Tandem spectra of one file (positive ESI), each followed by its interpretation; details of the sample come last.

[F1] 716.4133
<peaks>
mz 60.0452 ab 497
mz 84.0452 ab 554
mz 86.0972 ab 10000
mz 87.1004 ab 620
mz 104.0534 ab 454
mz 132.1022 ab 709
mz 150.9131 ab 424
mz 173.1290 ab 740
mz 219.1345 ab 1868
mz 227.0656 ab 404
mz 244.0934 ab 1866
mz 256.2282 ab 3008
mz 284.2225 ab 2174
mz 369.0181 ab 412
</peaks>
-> By mass alone: 173.1290 C8H17N2O2+, 132.1022 C6H14NO2+, 86.0972 C5H12N+. Commonly read as 86.0972 (leucine or isoleucine immonium), though other structures fit. Eluted at 16.7 min.

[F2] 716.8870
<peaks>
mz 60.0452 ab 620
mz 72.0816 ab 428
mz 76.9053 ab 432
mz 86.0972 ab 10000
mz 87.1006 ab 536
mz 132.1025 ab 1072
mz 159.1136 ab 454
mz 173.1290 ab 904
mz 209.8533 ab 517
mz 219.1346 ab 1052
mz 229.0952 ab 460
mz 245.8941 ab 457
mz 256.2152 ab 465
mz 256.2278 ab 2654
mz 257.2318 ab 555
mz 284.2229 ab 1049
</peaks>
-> By mass alone: 173.1290 C8H17N2O2+, 132.1025 C6H14NO2+, 86.0972 C5H12N+. Commonly read as 86.0972 (leucine or isoleucine immonium), though other structures fit. Eluted at 16.7 min.

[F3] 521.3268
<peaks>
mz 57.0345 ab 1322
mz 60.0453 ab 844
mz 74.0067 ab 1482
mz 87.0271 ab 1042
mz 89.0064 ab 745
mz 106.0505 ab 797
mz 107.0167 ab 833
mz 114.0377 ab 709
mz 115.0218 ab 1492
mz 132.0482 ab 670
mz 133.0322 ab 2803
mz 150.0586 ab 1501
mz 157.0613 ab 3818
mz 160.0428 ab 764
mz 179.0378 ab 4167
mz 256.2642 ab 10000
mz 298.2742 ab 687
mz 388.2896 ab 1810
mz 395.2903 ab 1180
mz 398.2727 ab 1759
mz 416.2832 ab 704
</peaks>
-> Likely formula C25H48N2O7S ([M+H]+, ion C25H49N2O7S+). Eluted at 16.7 min.
Peak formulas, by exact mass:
m/z 57.0345 C3H5O+
m/z 60.0453 C2H6NO+
m/z 74.0067 C2H4NS+
m/z 87.0271 C4H7S+
m/z 89.0064 C3H5OS+
m/z 106.0505 C3H8NO3+
m/z 107.0167 C3H7O2S+
m/z 114.0377 C5H8NS+
m/z 115.0218 C5H7OS+
m/z 132.0482 C5H10NOS+
m/z 133.0322 C5H9O2S+
m/z 150.0586 C5H12NO2S+
m/z 157.0613 C6H9N2O3+
m/z 160.0428 C6H10NO2S+
m/z 179.0378 C6H11O4S+
m/z 256.2642 C16H34NO+
m/z 388.2896 C21H42NO3S+ (loss of C4H7NO4)
m/z 398.2727 C22H40NO3S+ (loss of C3H9NO4)
m/z 416.2832 C22H42NO4S+ (loss of C3H7NO3)
Possible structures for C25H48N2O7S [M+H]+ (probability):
CCCCCCCCCCCCCCCC(=O)NC(CSCC(O)CO)C(=O)NC(CO)C(=O)O 0.48
CCCCCCCCCCCCCCCC(=O)OC(CO)CSCC(N)C(=O)NC(CO)C(=O)O 0.07
CCCCCCCCCCCCCCCC(=O)OCC(O)CSCC(N)C(=O)NC(CO)C(=O)O 0.06
something else 0.39

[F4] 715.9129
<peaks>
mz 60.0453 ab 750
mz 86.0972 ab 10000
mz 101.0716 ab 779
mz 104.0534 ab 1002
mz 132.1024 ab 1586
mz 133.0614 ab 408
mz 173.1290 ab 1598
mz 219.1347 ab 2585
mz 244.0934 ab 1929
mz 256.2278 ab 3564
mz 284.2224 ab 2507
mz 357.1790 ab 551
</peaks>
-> By mass alone: 173.1290 C8H17N2O2+, 132.1024 C6H14NO2+, 101.0716 C4H9N2O+, 86.0972 C5H12N+. Commonly read as 86.0972 (leucine or isoleucine immonium), though other structures fit. Eluted at 16.7 min.

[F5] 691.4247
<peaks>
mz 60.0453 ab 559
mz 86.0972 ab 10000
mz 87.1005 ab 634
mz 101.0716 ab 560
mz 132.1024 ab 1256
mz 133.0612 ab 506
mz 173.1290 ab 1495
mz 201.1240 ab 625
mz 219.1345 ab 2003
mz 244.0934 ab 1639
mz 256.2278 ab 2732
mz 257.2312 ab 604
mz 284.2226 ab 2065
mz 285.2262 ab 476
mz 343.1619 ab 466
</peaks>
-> By mass alone: 173.1290 C8H17N2O2+, 132.1024 C6H14NO2+, 101.0716 C4H9N2O+, 86.0972 C5H12N+. Commonly read as 86.0972 (leucine or isoleucine immonium), though other structures fit. Eluted at 16.7 min.

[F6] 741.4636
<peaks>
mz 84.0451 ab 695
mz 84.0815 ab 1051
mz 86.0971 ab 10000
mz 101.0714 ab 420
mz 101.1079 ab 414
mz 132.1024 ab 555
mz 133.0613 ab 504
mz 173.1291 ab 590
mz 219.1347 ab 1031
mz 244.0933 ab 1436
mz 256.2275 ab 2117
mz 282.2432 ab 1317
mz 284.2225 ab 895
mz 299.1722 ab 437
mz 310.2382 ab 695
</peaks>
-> By mass alone: 173.1291 C8H17N2O2+, 132.1024 C6H14NO2+, 86.0971 C5H12N+, 84.0815 C5H10N+, 84.0451 C4H6NO+. Commonly read as 86.0971 (leucine or isoleucine immonium), though other structures fit. Eluted at 16.7 min.

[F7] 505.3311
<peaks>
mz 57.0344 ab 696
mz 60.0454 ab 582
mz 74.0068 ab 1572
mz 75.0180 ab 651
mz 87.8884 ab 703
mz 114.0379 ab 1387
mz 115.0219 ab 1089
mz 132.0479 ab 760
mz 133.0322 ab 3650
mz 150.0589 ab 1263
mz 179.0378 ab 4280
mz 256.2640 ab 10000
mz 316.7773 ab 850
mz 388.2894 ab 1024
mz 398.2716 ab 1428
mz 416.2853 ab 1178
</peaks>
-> Likely formula C25H48N2O6S ([M+H]+, ion C25H49N2O6S+). Eluted at 16.7 min.
Peak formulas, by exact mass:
m/z 57.0344 C3H5O+
m/z 60.0454 C2H6NO+
m/z 74.0068 C2H4NS+
m/z 114.0379 C5H8NS+
m/z 115.0219 C5H7OS+
m/z 132.0479 C5H10NOS+
m/z 133.0322 C5H9O2S+
m/z 150.0589 C5H12NO2S+
m/z 179.0378 C6H11O4S+
m/z 256.2640 C16H34NO+
m/z 388.2894 C21H42NO3S+ (loss of C4H7NO3)
m/z 416.2853 C22H42NO4S+ (loss of C3H7NO2)
Possible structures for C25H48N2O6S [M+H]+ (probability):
CCCCCCCCCCCCCCCC(=O)NC(CSCC(O)CO)C(=O)NC(C)C(=O)O (in silico) 0.15
something else 0.85

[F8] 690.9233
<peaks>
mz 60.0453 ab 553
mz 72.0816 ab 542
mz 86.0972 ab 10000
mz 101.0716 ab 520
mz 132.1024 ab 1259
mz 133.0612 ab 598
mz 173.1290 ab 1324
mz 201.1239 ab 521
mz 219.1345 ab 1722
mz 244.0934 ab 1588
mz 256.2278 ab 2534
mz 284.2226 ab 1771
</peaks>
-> By mass alone: 173.1290 C8H17N2O2+, 132.1024 C6H14NO2+, 101.0716 C4H9N2O+, 86.0972 C5H12N+. Commonly read as 86.0972 (leucine or isoleucine immonium), though other structures fit. Eluted at 16.7 min.

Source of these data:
Organism or sample type: Pseudomonas fluorescens
Mass spectrometer: Q Exactive
Preparation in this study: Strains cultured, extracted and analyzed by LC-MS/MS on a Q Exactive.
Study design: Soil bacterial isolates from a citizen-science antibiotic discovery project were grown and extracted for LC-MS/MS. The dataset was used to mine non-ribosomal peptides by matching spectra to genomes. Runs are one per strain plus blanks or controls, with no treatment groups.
Sample: strain: PgKB31
Study: Tiny Earth JGI strains Batch 1
